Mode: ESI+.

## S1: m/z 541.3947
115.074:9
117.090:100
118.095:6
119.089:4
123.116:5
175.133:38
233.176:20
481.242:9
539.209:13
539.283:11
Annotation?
[M+H]+ of C27H56O10, probably PPG (9), CC(O)COC(C)COC(C)COC(C)COC(C)COC(C)COC(C)COC(C)COC(C)CO. Likely class: Organooxygen compounds. RT = 218 s.
Annotated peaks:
- 115.074 = C6H11O2+
- 117.090 = C6H13O2+
- 123.116 = C9H15+
- 175.133 = C9H19O3+
Possible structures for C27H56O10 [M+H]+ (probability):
- PPG (9), CC(O)COC(C)COC(C)COC(C)COC(C)COC(C)COC(C)COC(C)COC(C)CO, p=85%
- something else, p=15%

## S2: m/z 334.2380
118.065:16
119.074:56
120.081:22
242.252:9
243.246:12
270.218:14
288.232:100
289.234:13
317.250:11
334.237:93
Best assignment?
C20H32NO3+; most likely C20H31NO3 as [M+H]+. No structure assigned. RT = 224 s

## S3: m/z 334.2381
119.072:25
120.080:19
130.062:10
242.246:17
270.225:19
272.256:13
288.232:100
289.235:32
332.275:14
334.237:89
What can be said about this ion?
Composition C20H32NO3+; not identified further. RT = 226 s

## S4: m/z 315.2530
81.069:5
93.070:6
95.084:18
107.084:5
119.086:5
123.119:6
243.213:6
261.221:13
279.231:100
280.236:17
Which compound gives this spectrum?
Composition C18H35O4+; not identified further. A better scan would help confirm this. RT = 230 s.
Annotated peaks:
- 93.070 = C7H9+
- 107.084 = C8H11+
- 261.221 = C18H29O+ (loss of 3 H2O)
- 279.231 = C18H31O2+ (loss of 2 H2O)
Possible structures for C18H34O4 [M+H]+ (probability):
- Dibutyl sebacate, CCCCOC(=O)CCCCCCCCC(=O)OCCCC, p=6%
- something else, p=94%

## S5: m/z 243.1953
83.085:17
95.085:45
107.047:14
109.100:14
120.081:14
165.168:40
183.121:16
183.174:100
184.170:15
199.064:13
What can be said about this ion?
Precursor loses C2H4O2 to 183.174. Small ions: 95.085 C7H11+, 83.085 C6H11+. No confident formula. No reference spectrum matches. RT = 217 s

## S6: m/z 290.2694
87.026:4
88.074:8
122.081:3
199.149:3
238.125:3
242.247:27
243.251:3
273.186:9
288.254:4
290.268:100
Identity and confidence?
Ion formula probably C16H36NO3+. RT = 231 s

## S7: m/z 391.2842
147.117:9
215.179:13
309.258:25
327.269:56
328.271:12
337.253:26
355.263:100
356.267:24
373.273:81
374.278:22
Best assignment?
Tentatively 12-Ketolithocholic acid, CC(CCC(=O)O)C1CCC2C3CCC4CC(O)CCC4(C)C3CC(=O)C12C (C24H38O4, [M+H]+). Likely class: Steroids and steroid derivatives. RT = 228 s.
Annotated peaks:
- 147.117 = C11H15+
- 215.179 = C16H23+ (loss of C8H16O4)
- 355.263 = C24H35O2+ (loss of 2 H2O)
- 373.273 = C24H37O3+ (loss of H2O)
Possible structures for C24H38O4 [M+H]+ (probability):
- 12-Ketolithocholic acid, CC(CCC(=O)O)C1CCC2C3CCC4CC(O)CCC4(C)C3CC(=O)C12C, p=59%
- CC(CCC(=O)O)C1CCC2C3CCC4CCCCC4(C)C3C(=O)C(O)C12C, p=7%
- 3beta-Hydroxy-11-oxo-5beta-cholan-24-oic Acid, CC(CCC(=O)O)C1CCC2C3CCC4CC(O)CCC4(C)C3C(=O)CC12C, p=4%
- 3a,7k-chenodeoxy-cholic-acid, CC(CCC(=O)O)C1CCC2C3C(=O)CC4CC(O)CCC4(C)C3CCC12C, p=4%
- 7beta-Hydroxy-12-oxo-5beta-cholan-24-oic Acid, CC(CCC(=O)O)C1CCC2C3C(O)CC4CCCCC4(C)C3CC(=O)C12C, p=4%
- something else, p=22%

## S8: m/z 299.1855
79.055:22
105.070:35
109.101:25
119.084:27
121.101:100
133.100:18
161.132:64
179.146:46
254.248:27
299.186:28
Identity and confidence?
Composition C16H27O5+; not identified further. RT = 216 s

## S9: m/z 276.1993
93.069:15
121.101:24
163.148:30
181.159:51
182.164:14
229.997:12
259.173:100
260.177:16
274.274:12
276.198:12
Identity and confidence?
No confident formula. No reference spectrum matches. RT = 218 s

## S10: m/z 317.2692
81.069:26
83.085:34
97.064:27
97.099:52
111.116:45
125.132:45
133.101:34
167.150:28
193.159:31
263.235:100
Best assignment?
Ion formula probably C18H37O4+. RT = 222 s

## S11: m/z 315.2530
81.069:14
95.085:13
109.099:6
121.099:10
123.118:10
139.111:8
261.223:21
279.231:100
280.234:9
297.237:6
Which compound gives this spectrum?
C18H35O4+; most likely C18H34O4 as [M+H]+. No structure assigned. A better scan would help confirm this. RT = 230 s.
Annotated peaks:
- 81.069 = C6H9+
- 95.085 = C7H11+
- 139.111 = C9H15O+ (loss of C9H20O3)
- 279.231 = C18H31O2+ (loss of 2 H2O)

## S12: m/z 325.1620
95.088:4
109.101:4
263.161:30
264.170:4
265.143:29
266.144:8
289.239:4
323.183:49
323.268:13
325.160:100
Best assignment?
Ion formula probably C15H26NaO6+. RT = 231 s

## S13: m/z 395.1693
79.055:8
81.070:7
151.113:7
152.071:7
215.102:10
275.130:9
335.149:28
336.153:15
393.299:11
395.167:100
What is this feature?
Ion formula probably C18H28NaO8+. A better scan would help confirm this. RT = 220 s

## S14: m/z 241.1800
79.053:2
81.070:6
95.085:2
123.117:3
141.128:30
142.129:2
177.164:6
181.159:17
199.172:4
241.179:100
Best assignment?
Ion formula probably C14H25O3+. A better scan would help confirm this. RT = 227 s.
Annotated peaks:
- 79.053 = C6H7+ (loss of C8H18O3)
- 81.070 = C6H9+ (loss of C8H16O3)
- 95.085 = C7H11+ (loss of C7H14O3)
- 123.117 = C9H15+ (loss of C5H10O3)
- 141.128 = C9H17O+ (loss of C5H8O2)
- 181.159 = C12H21O+ (loss of C2H4O2)
- 241.179 = C14H25O3+ precursor

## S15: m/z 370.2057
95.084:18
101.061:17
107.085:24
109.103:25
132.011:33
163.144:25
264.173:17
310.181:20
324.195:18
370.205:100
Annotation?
Ion formula probably C19H32NO4S+. A better scan would help confirm this. RT = 220 s

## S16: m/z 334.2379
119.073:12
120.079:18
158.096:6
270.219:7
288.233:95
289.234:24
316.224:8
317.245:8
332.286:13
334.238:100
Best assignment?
C20H32NO3+; most likely C20H31NO3 as [M+H]+. No structure assigned. RT = 225 s

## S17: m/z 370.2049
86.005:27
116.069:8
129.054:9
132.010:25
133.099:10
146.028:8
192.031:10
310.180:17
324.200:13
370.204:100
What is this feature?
Ion formula probably C19H32NO4S+. A better scan would help confirm this. RT = 218 s.
Annotated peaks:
- 86.005 = C3H4NS+
- 129.054 = C6H9O3+
- 132.010 = C4H6NO2S+
- 370.204 = C19H32NO4S+ precursor

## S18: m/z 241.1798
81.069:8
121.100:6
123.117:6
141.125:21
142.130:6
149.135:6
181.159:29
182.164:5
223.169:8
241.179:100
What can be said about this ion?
Composition C14H25O3+; not identified further. This ion alone may not settle the call. RT = 229 s

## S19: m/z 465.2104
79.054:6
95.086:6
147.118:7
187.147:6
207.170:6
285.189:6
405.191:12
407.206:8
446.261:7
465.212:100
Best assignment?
Small ions: 95.086 C7H11+, 79.054 C6H7+. No confident formula. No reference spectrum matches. RT = 223 s

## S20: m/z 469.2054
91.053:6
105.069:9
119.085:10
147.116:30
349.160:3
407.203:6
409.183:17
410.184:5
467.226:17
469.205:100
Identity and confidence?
C21H34NaO10+; most likely C21H34O10 as [M+Na]+. No structure assigned. A better scan would help confirm this. RT = 225 s.
Annotated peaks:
- 91.053 = C7H7+
- 105.069 = C8H9+
- 119.085 = C9H11+
- 147.116 = C11H15+
- 349.160 = C17H26NaO6+ (loss of C4H8O4)
- 407.203 = C20H32NaO7+ (loss of CH2O3)
- 409.183 = C21H29O8+ (loss of H5NaO2)
- 469.205 = C21H34NaO10+ precursor

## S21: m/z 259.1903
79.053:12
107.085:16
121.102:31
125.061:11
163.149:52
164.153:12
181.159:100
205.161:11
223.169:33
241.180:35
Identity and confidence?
C14H27O4+; most likely C14H26O4 as [M+H]+. No structure assigned. RT = 231 s.
Annotated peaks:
- 107.085 = C8H11+ (loss of C6H16O4)
- 181.159 = C12H21O+ (loss of C2H6O3)
- 223.169 = C14H23O2+ (loss of 2 H2O)
- 241.180 = C14H25O3+ (loss of H2O)

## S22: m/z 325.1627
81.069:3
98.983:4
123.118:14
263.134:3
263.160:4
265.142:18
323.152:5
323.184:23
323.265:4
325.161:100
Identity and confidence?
Ion formula probably C15H26NaO6+. A better scan would help confirm this. RT = 229 s

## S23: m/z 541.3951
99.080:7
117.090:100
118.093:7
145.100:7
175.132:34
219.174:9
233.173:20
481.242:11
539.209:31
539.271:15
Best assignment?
[M+H]+ of C27H56O10, probably PPG (9), CC(O)COC(C)COC(C)COC(C)COC(C)COC(C)COC(C)COC(C)COC(C)CO. Likely class: Organooxygen compounds. RT = 219 s.
Annotated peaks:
- 99.080 = C6H11O+
- 117.090 = C6H13O2+
- 145.100 = C11H13+
- 175.132 = C9H19O3+
- 219.174 = C15H23O+
Possible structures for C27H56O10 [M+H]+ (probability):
- PPG (9), CC(O)COC(C)COC(C)COC(C)COC(C)COC(C)COC(C)COC(C)COC(C)CO, p=85%
- something else, p=15%

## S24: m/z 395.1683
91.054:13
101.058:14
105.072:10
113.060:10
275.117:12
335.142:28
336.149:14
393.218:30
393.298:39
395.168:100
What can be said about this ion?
Ion formula probably C18H28NaO8+. A better scan would help confirm this. RT = 221 s

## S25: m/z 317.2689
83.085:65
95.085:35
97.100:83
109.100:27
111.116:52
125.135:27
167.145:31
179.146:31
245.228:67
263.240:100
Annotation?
Composition C18H37O4+; not identified further. A better scan would help confirm this. RT = 224 s

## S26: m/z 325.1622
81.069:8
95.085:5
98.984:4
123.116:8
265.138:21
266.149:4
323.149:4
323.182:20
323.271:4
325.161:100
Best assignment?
Ion formula probably C15H26NaO6+. RT = 228 s

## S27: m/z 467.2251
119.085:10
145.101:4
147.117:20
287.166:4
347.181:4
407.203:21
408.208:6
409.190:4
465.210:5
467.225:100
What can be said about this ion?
Ion formula probably C22H36NaO9+. A better scan would help confirm this. RT = 228 s.
Annotated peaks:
- 119.085 = C9H11+
- 145.101 = C11H13+
- 147.117 = C11H15+
- 347.181 = C18H28NaO5+ (loss of C4H8O4)
- 407.203 = C20H32NaO7+ (loss of C2H4O2)
- 467.225 = C22H36NaO9+ precursor

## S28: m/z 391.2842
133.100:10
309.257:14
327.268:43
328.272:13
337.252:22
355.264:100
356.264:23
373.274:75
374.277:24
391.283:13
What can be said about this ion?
Composition C24H39O4+; not identified further. A better scan would help confirm this. RT = 231 s

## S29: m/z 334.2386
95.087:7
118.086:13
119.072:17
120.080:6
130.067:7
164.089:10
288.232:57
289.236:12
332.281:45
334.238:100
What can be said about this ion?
Ion formula probably C20H32NO3+. RT = 216 s.
Annotated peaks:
- 118.086 = C5H12NO2+
- 119.072 = C8H9N+•
- 120.080 = C8H10N+
- 288.232 = C19H30NO+ (loss of CH2O2)
- 334.238 = C20H32NO3+ precursor

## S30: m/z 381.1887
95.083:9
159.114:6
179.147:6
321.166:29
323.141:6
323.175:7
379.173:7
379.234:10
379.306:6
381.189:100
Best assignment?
Ion formula probably C18H30NaO7+. RT = 223 s

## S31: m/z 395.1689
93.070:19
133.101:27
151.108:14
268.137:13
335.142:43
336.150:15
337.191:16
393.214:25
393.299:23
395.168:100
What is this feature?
Ion formula probably C18H28NaO8+. A better scan would help confirm this. RT = 224 s

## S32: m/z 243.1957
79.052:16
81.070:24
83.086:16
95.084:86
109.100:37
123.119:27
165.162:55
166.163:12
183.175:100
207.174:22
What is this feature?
Composition C14H27O3+; not identified further. A better scan would help confirm this. RT = 215 s

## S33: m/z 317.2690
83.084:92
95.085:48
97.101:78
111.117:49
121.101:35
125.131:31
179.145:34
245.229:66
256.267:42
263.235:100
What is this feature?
Ion formula probably C18H37O4+. A better scan would help confirm this. RT = 223 s

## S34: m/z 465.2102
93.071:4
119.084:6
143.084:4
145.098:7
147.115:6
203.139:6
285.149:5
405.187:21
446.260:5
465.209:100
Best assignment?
Ion formula probably C22H34NaO9+. RT = 221 s.
Annotated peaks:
- 119.084 = C9H11+
- 143.084 = C11H11+
- 203.139 = C12H20NaO+
- 405.187 = C20H30NaO7+ (loss of C2H4O2)
- 465.209 = C22H34NaO9+ precursor

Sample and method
Source: Homo sapiens
Instrument: maXis
Preparation in this study: Swab heads extracted with 90% ethanol, sonicated, dried and resuspended; RP-HPLC (Kinetex C18) with Bruker Impact HD qTOF, positive ESI, data-dependent MS/MS, 13 min gradient.
Method: RP C18 LC-MS/MS positive, maXis qTOF
Extract: 90% ethanol
Material: feces (swab extract)
Study: AMG 500 antibiotics 09222016
Keywords: Fecal, American Gut, antibiotic
MassIVE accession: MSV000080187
